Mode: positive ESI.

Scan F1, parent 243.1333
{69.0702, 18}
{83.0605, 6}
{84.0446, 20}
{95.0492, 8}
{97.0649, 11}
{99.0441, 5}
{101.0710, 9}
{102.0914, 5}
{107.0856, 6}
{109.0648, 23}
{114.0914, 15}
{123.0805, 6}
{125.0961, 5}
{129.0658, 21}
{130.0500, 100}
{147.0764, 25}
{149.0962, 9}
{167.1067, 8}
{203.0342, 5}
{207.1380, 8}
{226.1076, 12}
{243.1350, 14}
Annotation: Likely formula C11H18N2O4 ([M+H]+, ion C11H19N2O4+). Class: Carboxylic acids and derivatives. It comes off at 100 s.
Peak assignments: m/z 243.1350 precursor; m/z 226.1076 C11H16NO4+; m/z 167.1067 C10H15O2+; m/z 149.0962 C10H13O+; m/z 147.0764 C5H11N2O3+; m/z 130.0500 C5H8NO3+; m/z 129.0658 C5H9N2O2+; m/z 114.0914 C6H12NO+; m/z 109.0648 C7H9O+; m/z 107.0856 C8H11+; m/z 102.0914 C5H12NO+; m/z 101.0710 C4H9N2O+; m/z 99.0441 C5H7O2+; m/z 97.0649 C6H9O+; m/z 95.0492 C6H7O+; m/z 84.0446 C4H6NO+; m/z 83.0605 C4H7N2+; m/z 69.0702 C5H9+

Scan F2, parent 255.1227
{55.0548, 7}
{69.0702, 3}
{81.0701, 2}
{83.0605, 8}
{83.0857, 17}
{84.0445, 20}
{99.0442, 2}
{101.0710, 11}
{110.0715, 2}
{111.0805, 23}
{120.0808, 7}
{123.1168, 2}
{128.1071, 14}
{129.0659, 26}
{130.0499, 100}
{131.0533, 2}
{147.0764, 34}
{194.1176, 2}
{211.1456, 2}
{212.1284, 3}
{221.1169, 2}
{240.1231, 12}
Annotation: Ion formula C13H19O5+; adduct and structure open. A better scan would help confirm this. Some main peaks are unassigned, so the spectrum may be mixed. It comes off at 137 s.

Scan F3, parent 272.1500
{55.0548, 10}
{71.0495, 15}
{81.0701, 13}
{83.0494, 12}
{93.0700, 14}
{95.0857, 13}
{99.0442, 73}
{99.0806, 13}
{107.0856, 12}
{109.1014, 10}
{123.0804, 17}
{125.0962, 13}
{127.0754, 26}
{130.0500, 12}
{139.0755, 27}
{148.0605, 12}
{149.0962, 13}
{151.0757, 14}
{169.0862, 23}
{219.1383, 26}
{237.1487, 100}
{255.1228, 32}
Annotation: Ion formula probably C13H22NO5+. It comes off at 185 s.
Peak assignments: m/z 255.1228 C13H19O5+; m/z 169.0862 C9H13O3+; m/z 151.0757 C9H11O2+; m/z 149.0962 C10H13O+; m/z 139.0755 C8H11O2+; m/z 127.0754 C7H11O2+; m/z 109.1014 C8H13+; m/z 107.0856 C8H11+; m/z 99.0806 C6H11O+; m/z 99.0442 C5H7O2+; m/z 95.0857 C7H11+; m/z 93.0700 C7H9+; m/z 83.0494 C5H7O+; m/z 81.0701 C6H9+; m/z 71.0495 C4H7O+; m/z 55.0548 C4H7+

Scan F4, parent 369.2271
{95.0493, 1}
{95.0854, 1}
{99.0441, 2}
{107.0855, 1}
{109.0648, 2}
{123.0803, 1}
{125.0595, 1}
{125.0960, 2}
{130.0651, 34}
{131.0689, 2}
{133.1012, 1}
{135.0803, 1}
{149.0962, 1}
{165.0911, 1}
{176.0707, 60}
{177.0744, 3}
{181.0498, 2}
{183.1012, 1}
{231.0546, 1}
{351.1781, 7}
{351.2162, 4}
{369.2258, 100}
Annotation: Ion formula probably C20H33O6+. Another ion of the same compound would help confirm this. It comes off at 138 s.

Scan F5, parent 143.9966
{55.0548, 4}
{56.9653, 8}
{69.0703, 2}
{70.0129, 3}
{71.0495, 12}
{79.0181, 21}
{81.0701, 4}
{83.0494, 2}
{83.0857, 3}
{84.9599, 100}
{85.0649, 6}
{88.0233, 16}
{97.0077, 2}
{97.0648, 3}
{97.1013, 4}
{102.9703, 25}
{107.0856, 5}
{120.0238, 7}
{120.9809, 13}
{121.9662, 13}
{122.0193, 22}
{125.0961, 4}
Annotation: Reads as inorganic or metal-containing ion. A better scan would help confirm this. It comes off at 89 s.

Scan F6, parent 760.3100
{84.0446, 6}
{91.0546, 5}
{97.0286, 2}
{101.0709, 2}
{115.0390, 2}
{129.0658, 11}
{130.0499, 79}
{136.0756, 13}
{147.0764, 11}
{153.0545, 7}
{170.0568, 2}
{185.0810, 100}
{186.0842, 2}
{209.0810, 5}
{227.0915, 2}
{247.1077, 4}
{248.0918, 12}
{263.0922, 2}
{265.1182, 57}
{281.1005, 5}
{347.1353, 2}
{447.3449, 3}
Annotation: Fragments with one fitting formula: 147.0764 C5H11N2O3+, 130.0499 C5H8NO3+, 129.0658 C5H9N2O2+, 91.0546 C7H7+, 84.0446 C4H6NO+. No formula scored well. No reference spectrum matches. It comes off at 105 s.

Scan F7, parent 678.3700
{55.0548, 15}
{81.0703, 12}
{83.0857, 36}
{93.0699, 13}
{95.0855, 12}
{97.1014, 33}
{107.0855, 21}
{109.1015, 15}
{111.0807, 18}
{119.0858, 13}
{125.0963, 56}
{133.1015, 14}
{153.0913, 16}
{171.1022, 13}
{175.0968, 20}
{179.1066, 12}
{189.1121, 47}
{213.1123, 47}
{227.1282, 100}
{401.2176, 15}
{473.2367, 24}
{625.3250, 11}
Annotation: Ranked ion formulas (unconfirmed): C32H56NO14+ 0.74. The first would be C32H52O14 as [M+NH4]+. Under C32H56NO14+: main product ions: 625.3250 C32H49O12+, 473.2367 C23H37O10+, 401.2176 C20H33O8+, 227.1282 C12H19O4+, 213.1123 C11H17O4+, 189.1121 C9H17O4+, 179.1066 C11H15O2+, 175.0968 C8H15O4+, 171.1022 C9H15O3+, 153.0913 C9H13O2+, 119.0858 C9H11+, 111.0807 C7H11O+, 109.1015 C8H13+, 107.0855 C8H11+, 97.1014 C7H13+, 95.0855 C7H11+, 93.0699 C7H9+, 83.0857 C6H11+, 81.0703 C6H9+, 55.0548 C4H7+. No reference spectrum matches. It comes off at 272 s.

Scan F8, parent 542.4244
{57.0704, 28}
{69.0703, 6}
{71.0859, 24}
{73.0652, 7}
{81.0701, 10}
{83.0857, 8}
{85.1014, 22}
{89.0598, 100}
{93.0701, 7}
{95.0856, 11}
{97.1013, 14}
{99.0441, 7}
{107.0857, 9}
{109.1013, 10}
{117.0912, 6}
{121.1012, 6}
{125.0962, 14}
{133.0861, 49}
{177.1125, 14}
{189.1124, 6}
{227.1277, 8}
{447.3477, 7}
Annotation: Tentatively CCCCCCCCCCCOCCOCCOCCOCCOCCOCCOCCOCCO or a related isomer (C27H56O9, [M+NH4]+). Class: Organooxygen compounds. It comes off at 320 s.
Structure candidates for C27H56O9 [M+NH4]+, most likely first: CCCCCCCCCCCOCCOCCOCCOCCOCCOCCOCCOCCO: 42%; none of these: 58%
Peak assignments: m/z 227.1277 C12H19O4+; m/z 189.1124 C9H17O4+; m/z 177.1125 C8H17O4+; m/z 117.0912 C6H13O2+; m/z 109.1013 C8H13+; m/z 107.0857 C8H11+; m/z 99.0441 C5H7O2+; m/z 97.1013 C7H13+; m/z 95.0856 C7H11+; m/z 93.0701 C7H9+; m/z 89.0598 C4H9O2+; m/z 85.1014 C6H13+; m/z 83.0857 C6H11+; m/z 81.0701 C6H9+; m/z 73.0652 C4H9O+; m/z 71.0859 C5H11+; m/z 69.0703 C5H9+; m/z 57.0704 C4H9+

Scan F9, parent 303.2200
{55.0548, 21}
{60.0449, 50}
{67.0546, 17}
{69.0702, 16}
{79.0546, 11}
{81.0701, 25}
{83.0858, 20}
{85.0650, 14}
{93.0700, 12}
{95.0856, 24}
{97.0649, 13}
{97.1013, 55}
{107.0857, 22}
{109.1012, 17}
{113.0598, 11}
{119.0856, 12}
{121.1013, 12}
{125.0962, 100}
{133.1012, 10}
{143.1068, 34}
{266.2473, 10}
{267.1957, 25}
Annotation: Fragments with one fitting formula: 109.1012 C8H13+, 97.1013 C7H13+, 97.0649 C6H9O+, 95.0856 C7H11+, 93.0700 C7H9+, 85.0650 C5H9O+, 83.0858 C6H11+, 81.0701 C6H9+, 79.0546 C6H7+, 69.0702 C5H9+, 67.0546 C5H7+, 60.0449 C2H6NO+, 55.0548 C4H7+. No formula scored well. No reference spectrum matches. It comes off at 255 s.

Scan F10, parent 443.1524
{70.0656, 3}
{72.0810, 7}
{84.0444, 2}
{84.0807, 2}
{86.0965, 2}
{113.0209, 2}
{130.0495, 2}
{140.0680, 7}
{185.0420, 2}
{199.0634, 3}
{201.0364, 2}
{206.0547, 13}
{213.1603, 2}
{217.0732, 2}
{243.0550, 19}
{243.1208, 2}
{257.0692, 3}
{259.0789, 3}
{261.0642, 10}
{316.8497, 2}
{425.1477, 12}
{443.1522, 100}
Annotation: Fragments with one fitting formula: 130.0495 C5H8NO3+, 86.0965 C5H12N+, 84.0807 C5H10N+, 84.0444 C4H6NO+, 72.0810 C4H10N+, 70.0656 C4H8N+. No formula scored well. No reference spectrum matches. It comes off at 92 s.

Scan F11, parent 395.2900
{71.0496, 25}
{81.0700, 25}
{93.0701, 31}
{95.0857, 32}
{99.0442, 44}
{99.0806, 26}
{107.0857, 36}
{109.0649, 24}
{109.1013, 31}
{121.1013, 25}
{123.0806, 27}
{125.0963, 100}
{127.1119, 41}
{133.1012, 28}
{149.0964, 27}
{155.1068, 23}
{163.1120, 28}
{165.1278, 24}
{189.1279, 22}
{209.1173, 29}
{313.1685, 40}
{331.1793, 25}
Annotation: Fragments with one fitting formula: 165.1278 C11H17O+, 163.1120 C11H15O+, 155.1068 C9H15O2+, 149.0964 C10H13O+, 127.1119 C8H15O+, 109.1013 C8H13+, 109.0649 C7H9O+, 107.0857 C8H11+, 99.0806 C6H11O+, 99.0442 C5H7O2+, 95.0857 C7H11+, 93.0701 C7H9+, 81.0700 C6H9+, 71.0496 C4H7O+. No formula scored well. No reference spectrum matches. It comes off at 273 s.

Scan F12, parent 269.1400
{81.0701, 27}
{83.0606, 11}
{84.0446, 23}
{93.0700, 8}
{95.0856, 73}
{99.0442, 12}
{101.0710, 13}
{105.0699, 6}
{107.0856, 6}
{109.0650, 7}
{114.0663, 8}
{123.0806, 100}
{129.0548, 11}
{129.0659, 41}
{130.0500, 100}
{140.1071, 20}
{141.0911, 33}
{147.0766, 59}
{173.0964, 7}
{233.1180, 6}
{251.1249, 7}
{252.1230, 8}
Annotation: Fragments with one fitting formula: 141.0911 C8H13O2+, 129.0548 C6H9O3+, 109.0650 C7H9O+, 107.0856 C8H11+, 105.0699 C8H9+, 101.0710 C4H9N2O+, 99.0442 C5H7O2+, 95.0856 C7H11+, 93.0700 C7H9+, 84.0446 C4H6NO+, 83.0606 C4H7N2+, 81.0701 C6H9+. Possible markers: 84.0446 (glutamate or glutamine fragment). No formula scored well. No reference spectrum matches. It comes off at 144 s.

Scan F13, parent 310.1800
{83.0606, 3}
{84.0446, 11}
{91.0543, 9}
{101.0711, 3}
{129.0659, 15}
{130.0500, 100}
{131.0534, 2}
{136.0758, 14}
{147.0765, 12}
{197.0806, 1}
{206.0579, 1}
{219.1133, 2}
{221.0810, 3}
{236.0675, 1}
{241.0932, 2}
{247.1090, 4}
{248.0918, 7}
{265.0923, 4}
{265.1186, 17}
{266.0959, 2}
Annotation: Ion formula probably C20H24NO2+. A better scan would help confirm this. Some main peaks are unassigned, so the spectrum may be mixed. It comes off at 102 s.

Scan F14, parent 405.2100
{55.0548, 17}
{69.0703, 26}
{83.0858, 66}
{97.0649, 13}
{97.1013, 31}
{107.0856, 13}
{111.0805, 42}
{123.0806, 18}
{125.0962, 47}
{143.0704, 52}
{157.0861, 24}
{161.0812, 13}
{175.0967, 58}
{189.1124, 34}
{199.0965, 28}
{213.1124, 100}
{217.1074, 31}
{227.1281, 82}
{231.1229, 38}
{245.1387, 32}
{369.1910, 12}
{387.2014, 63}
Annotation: Ion formula probably C19H33O9+. It comes off at 214 s.
Peak assignments: m/z 387.2014 C19H31O8+; m/z 369.1910 C19H29O7+; m/z 245.1387 C12H21O5+; m/z 231.1229 C11H19O5+; m/z 227.1281 C12H19O4+; m/z 217.1074 C10H17O5+; m/z 213.1124 C11H17O4+; m/z 199.0965 C10H15O4+; m/z 189.1124 C9H17O4+; m/z 175.0967 C8H15O4+; m/z 161.0812 C7H13O4+; m/z 157.0861 C8H13O3+; m/z 143.0704 C7H11O3+; m/z 111.0805 C7H11O+; m/z 107.0856 C8H11+; m/z 97.1013 C7H13+; m/z 97.0649 C6H9O+; m/z 83.0858 C6H11+; m/z 69.0703 C5H9+; m/z 55.0548 C4H7+

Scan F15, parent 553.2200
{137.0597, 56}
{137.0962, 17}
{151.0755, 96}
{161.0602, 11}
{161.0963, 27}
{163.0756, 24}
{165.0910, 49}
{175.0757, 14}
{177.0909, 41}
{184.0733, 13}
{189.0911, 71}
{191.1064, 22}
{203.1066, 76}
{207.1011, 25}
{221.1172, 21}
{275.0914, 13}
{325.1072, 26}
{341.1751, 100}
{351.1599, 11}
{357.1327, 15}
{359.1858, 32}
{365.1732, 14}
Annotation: Fragments with one fitting formula: 137.0962 C9H13O+. Ranked ion formulas (unconfirmed): C34H33O7+ 0.13. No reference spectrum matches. It comes off at 197 s.

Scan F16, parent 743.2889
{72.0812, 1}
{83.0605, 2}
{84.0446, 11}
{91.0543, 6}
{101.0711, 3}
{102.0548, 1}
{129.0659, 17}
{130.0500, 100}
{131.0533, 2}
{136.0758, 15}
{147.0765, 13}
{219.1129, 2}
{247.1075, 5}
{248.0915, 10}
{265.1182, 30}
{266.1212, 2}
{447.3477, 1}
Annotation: Fragments with one fitting formula: 147.0765 C5H11N2O3+, 136.0758 C8H10NO+, 130.0500 C5H8NO3+, 129.0659 C5H9N2O2+, 91.0543 C7H7+, 84.0446 C4H6NO+. Possible markers: 136.0758 (tyrosine immonium). Ranked ion formulas (unconfirmed): C30H51N2O17S+ 0.48; C25H51N4O19S+ 0.47. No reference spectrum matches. It comes off at 103 s.

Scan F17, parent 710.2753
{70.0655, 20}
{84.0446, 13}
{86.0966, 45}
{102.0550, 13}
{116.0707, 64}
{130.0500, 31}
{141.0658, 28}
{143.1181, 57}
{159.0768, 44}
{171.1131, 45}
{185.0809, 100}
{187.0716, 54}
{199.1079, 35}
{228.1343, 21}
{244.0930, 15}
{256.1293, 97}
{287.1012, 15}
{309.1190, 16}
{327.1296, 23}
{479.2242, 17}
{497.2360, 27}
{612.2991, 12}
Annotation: Losses from the precursor: H3PO4 to 612.2991. Fragments with one fitting formula: 171.1131 C8H15N2O2+, 159.0768 C6H11N2O3+, 143.1181 C7H15N2O+, 141.0658 C6H9N2O2+, 130.0500 C5H8NO3+, 116.0707 C5H10NO2+, 102.0550 C4H8NO2+, 86.0966 C5H12N+, 84.0446 C4H6NO+, 70.0655 C4H8N+. Possible markers: 86.0966 (leucine or isoleucine immonium), 70.0655 (proline immonium). Ranked ion formulas (unconfirmed): C32H44N3O15+ 0.08. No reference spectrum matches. It comes off at 103 s.

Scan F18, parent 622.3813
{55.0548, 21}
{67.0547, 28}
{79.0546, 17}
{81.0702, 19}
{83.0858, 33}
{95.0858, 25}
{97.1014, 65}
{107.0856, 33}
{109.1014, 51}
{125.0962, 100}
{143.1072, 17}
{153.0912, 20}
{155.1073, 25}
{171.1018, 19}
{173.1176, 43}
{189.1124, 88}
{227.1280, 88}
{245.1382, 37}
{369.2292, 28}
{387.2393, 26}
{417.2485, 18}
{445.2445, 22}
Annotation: Likely formula C30H52O12 ([M+NH4]+, ion C30H56NO12+). It comes off at 274 s.
Peak assignments: m/z 445.2445 C22H37O9+; m/z 417.2485 C21H37O8+; m/z 387.2393 C20H35O7+; m/z 369.2292 C20H33O6+; m/z 245.1382 C12H21O5+; m/z 227.1280 C12H19O4+; m/z 189.1124 C9H17O4+; m/z 173.1176 C9H17O3+; m/z 171.1018 C9H15O3+; m/z 155.1073 C9H15O2+; m/z 153.0912 C9H13O2+; m/z 143.1072 C8H15O2+; m/z 109.1014 C8H13+; m/z 107.0856 C8H11+; m/z 97.1014 C7H13+; m/z 95.0858 C7H11+; m/z 83.0858 C6H11+; m/z 81.0702 C6H9+; m/z 79.0546 C6H7+; m/z 67.0547 C5H7+; m/z 55.0548 C4H7+

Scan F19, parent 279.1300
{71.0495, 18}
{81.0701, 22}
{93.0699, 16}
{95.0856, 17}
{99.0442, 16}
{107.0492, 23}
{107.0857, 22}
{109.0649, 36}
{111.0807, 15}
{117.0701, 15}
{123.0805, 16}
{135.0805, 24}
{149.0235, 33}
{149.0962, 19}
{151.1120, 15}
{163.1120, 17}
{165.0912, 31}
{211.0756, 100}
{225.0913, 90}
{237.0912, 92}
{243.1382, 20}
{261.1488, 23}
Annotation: Fragments with one fitting formula: 151.1120 C10H15O+, 111.0807 C7H11O+, 109.0649 C7H9O+, 107.0857 C8H11+, 107.0492 C7H7O+, 99.0442 C5H7O2+, 95.0856 C7H11+, 93.0699 C7H9+, 81.0701 C6H9+, 71.0495 C4H7O+. No formula scored well. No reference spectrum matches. It comes off at 186 s.

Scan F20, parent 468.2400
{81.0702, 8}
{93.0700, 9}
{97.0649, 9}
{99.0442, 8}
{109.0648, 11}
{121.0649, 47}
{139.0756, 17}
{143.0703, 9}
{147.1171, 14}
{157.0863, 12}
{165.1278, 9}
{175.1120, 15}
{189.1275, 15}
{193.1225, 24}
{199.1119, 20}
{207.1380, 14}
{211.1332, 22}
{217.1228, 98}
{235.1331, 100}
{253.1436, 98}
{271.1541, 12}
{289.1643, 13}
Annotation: Fragments with one fitting formula: 165.1278 C11H17O+, 157.0863 C8H13O3+, 147.1171 C11H15+, 121.0649 C8H9O+, 99.0442 C5H7O2+, 97.0649 C6H9O+, 93.0700 C7H9+, 81.0702 C6H9+. Ranked ion formulas (unconfirmed): C24H38NO6S+ 0.21; C27H34NO6+ 0.11. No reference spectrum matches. It comes off at 151 s.

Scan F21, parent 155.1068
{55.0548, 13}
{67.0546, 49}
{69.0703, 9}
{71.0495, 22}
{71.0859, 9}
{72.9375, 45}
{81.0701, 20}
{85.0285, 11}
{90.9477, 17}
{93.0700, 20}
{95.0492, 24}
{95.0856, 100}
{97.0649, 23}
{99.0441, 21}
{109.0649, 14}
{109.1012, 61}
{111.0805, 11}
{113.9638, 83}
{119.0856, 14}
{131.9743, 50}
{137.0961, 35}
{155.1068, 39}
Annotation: Likely formula C9H14O2 ([M+H]+, ion C9H15O2+). It comes off at 200 s.
Structure candidates for C9H14O2 [M+H]+, most likely first: 4-Oxo-2-nonenal, CCCCCC(=O)C=CC=O: 6%; 5-pentyl-3H-furan-2-one, CCCCCC1=CCC(=O)O1: 6%; 2-propan-2-ylcyclohexane-1,4-dione, CC(C)C1CC(=O)CCC1=O: 3%; none of these: 85%
Peak assignments: m/z 155.1068 precursor; m/z 137.0961 C9H13O+; m/z 119.0856 C9H11+; m/z 111.0805 C7H11O+; m/z 109.1012 C8H13+; m/z 109.0649 C7H9O+; m/z 99.0441 C5H7O2+; m/z 97.0649 C6H9O+; m/z 95.0856 C7H11+; m/z 95.0492 C6H7O+; m/z 93.0700 C7H9+; m/z 85.0285 C4H5O2+; m/z 81.0701 C6H9+; m/z 71.0859 C5H11+; m/z 71.0495 C4H7O+; m/z 69.0703 C5H9+; m/z 67.0546 C5H7+; m/z 55.0548 C4H7+

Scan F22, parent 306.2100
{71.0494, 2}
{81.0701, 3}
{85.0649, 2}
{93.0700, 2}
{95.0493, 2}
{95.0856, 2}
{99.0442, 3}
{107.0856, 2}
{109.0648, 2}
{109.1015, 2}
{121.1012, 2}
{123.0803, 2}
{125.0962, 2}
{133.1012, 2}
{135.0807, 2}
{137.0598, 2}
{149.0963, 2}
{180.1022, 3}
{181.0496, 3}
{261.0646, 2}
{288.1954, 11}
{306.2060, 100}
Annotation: Fragments with one fitting formula: 99.0442 C5H7O2+, 95.0856 C7H11+, 95.0493 C6H7O+, 93.0700 C7H9+, 85.0649 C5H9O+, 81.0701 C6H9+, 71.0494 C4H7O+. No formula scored well. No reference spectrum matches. It comes off at 190 s.

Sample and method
Organism: Homo sapiens
MS platform: Q Exactive
Preparation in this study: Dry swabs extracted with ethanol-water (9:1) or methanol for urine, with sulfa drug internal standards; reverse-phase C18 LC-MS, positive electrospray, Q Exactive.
Method: C18 positive ESI, Q Exactive
Clinical group: healthy
Extract: ethanol-water (9:1)
Material: vagina
Data set: Amerindians UrbanizationGradient
Tags: feces, urine, skin, urban
Repository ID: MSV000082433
